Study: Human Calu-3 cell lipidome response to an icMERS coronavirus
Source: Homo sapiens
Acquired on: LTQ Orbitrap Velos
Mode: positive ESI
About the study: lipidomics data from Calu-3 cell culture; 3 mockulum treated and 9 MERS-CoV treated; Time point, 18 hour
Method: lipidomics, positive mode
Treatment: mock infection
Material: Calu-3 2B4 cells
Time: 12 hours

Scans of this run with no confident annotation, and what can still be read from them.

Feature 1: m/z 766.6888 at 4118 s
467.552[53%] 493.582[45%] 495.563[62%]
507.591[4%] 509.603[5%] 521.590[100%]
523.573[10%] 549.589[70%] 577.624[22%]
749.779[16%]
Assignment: The ion is C47H92NO6+. A better scan would help confirm this.

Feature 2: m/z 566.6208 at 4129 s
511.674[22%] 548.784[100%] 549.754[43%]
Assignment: The ion is C38H80NO+. A better scan would help confirm this.

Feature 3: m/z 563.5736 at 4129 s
95.085[13%](C7H11+) 97.101[11%](C7H13+) 109.101[11%](C8H13+)
111.117[7%](C8H15+) 123.117[7%](C9H15+) 139.112[5%](C9H15O+)
149.133[4%](C11H17+) 509.529[41%](C34H69O2+) 510.533[9%]
563.577[100%](C38H75O2+ (precursor))
Assignment: Tentative composition C38H75O2+. A better scan would help confirm this.

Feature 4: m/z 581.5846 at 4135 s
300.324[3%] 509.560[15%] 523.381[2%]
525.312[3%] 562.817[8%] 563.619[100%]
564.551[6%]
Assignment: Reads as inorganic or metal-containing ion.

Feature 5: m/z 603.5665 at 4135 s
95.085[100%](C7H11+) 97.101[46%](C7H13+) 109.101[77%](C8H13+)
111.117[29%](C8H15+) 121.101[49%](C9H13+) 123.117[45%](C9H15+)
135.117[54%](C10H15+) 149.133[30%](C11H17+) 151.148[25%](C11H19+)
265.253[61%](C18H33O+)
Assignment: Tentative composition C38H76NaO3+. Another ion of the same compound would help confirm this.

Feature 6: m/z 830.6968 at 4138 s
184.000[100%](C3H7NO6P+) 509.542[2%] 533.487[5%]
559.574[4%] 573.575[3%] 689.727[14%]
770.933[2%] 812.896[5%] 813.806[6%]
Assignment: Tentative composition C48H97NO7P+. A better scan would help confirm this.

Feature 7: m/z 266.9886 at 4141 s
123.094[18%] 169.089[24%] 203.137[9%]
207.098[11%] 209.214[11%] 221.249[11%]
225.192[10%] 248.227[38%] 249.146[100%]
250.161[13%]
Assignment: Reads as inorganic or metal-containing ion. A better scan would help confirm this.

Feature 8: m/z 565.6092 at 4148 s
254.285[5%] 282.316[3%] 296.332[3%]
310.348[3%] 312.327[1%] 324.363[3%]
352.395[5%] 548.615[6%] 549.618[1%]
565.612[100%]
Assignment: The ion is C38H78NO+. What was isolated is the M+1 isotope of that ion.

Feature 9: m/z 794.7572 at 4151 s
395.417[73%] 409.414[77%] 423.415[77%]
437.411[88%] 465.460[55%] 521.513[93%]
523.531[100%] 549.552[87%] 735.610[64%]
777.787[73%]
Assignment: Tentative composition C50H100NO5+.

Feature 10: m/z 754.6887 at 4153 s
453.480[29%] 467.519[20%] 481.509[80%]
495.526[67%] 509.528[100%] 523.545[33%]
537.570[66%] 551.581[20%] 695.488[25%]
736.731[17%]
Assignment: Tentative composition C46H92NO6+.

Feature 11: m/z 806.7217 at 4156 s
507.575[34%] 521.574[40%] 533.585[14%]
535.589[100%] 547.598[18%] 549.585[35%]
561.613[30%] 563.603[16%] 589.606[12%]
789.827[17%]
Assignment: The ion is C50H96NO6+. A better scan would help confirm this.

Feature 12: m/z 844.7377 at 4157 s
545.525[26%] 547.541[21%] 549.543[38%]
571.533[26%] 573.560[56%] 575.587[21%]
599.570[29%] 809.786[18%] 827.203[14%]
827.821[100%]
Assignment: Tentative composition C53H98NO6+.

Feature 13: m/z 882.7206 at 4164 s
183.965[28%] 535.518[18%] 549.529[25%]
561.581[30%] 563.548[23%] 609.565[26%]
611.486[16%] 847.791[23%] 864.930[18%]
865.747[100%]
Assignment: Tentative composition C52H99NO7P+. What was isolated is the M+2 isotope of that ion.

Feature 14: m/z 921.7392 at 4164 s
311.225[9%] 312.251[4%] 575.615[88%](C40H79O+)
576.586[100%] 621.588[10%] 622.585[13%]
649.595[9%](C45H77O2+) 650.686[14%] 903.821[11%]
904.839[40%]
Assignment: Tentative composition C54H102N2O7P+. Another ion of the same compound would help confirm this.

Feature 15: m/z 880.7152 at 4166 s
183.960[8%] 197.005[30%] 533.601[5%](C38H77+)
597.499[5%](C36H70O4P+) 598.817[5%] 711.770[4%]
713.699[4%] 821.757[23%] 845.776[9%]
863.689[100%](C52H96O7P+)
Assignment: Tentative composition C52H99NO7P+. A better scan would help confirm this.

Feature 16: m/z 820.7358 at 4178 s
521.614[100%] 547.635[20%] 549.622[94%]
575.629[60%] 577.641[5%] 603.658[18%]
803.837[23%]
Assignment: Tentative composition C51H98NO6+. A better scan would help confirm this.

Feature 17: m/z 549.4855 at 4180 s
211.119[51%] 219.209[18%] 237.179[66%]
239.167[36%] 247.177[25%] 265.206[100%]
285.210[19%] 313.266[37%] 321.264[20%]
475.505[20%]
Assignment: Tentative composition C35H65O4+. A better scan would help confirm this.

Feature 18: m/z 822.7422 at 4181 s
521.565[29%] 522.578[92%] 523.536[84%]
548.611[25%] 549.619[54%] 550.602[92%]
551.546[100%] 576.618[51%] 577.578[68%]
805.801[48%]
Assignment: Tentative composition C51H98NO6+. What was isolated is the M+2 isotope of that ion.

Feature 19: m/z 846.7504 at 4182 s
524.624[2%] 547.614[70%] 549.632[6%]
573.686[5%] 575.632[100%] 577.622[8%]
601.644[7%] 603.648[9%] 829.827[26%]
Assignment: Tentative composition C53H100NO6+. A better scan would help confirm this.

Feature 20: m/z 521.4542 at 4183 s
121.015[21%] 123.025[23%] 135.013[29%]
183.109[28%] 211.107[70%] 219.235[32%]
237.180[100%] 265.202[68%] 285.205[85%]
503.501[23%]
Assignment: The ion is C33H61O4+. A better scan would help confirm this.

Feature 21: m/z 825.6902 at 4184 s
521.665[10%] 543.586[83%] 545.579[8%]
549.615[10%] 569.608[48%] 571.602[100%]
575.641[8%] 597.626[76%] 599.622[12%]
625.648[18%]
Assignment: The ion is C51H94NaO6+. A better scan would help confirm this.

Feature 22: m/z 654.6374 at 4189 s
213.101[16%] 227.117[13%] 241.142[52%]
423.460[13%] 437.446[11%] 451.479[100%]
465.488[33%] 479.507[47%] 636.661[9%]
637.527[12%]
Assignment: Tentative composition C41H84NO4+. A better scan would help confirm this.

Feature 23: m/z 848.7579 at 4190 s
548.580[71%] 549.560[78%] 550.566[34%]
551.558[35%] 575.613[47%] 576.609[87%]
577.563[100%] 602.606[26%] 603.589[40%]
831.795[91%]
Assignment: Tentative composition C53H100NO6+. What was isolated is the M+2 isotope of that ion.

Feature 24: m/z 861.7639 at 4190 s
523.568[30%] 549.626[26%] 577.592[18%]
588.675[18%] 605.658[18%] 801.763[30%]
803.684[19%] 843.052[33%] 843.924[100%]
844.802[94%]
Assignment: Tentative composition C53H101N2O6+. Another ion of the same compound would help confirm this.

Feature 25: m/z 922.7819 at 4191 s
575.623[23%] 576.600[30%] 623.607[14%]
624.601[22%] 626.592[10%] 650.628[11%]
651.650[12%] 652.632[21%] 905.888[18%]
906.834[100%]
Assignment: Tentative composition C59H104NO6+.

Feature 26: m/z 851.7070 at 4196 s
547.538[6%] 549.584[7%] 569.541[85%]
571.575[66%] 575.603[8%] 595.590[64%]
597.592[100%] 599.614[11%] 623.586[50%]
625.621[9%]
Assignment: Tentative composition C53H96NaO6+. A better scan would help confirm this.

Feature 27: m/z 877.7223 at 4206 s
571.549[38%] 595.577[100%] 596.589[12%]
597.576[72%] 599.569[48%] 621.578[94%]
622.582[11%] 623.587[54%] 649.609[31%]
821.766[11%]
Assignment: The ion is C55H98NaO6+. A better scan would help confirm this.

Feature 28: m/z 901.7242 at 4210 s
95.085[47%](C7H11+) 109.101[31%](C8H13+) 123.117[17%](C9H15+)
351.230[25%](C22H32NaO2+) 551.503[63%] 573.485[17%](C35H66NaO4+)
623.504[44%] 645.486[70%](C41H66NaO4+) 646.489[20%]
901.724[100%](C57H98NaO6+ (precursor))
Assignment: Tentative composition C57H98NaO6+.

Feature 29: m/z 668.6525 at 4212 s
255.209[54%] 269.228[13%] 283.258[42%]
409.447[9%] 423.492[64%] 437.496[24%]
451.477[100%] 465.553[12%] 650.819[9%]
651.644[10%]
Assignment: Tentative composition C42H86NO4+.

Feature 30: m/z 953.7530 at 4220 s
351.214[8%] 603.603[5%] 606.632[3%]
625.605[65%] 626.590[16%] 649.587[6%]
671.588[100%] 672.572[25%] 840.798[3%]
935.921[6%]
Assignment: The ion is C61H102NaO6+. A better scan would help confirm this.

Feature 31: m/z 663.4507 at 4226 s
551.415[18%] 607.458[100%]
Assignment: The ion is C42H64O4P+. A better scan would help confirm this. Some main peaks are unassigned, so the spectrum may be mixed.

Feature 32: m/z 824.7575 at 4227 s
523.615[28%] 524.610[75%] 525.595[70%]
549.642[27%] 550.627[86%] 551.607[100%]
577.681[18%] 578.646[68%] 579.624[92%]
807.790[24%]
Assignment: Tentative composition C51H100NO6+. What was isolated is the M+2 isotope of that ion.

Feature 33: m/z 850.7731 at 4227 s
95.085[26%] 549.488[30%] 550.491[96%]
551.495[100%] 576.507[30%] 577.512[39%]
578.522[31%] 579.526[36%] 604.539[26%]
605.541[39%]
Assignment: Tentative composition C53H102NO6+. What was isolated is the M+2 isotope of that ion.

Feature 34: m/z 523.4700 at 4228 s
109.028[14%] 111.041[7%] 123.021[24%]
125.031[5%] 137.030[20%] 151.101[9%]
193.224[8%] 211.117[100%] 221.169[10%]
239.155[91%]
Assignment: The ion is C33H63O4+. A better scan would help confirm this.
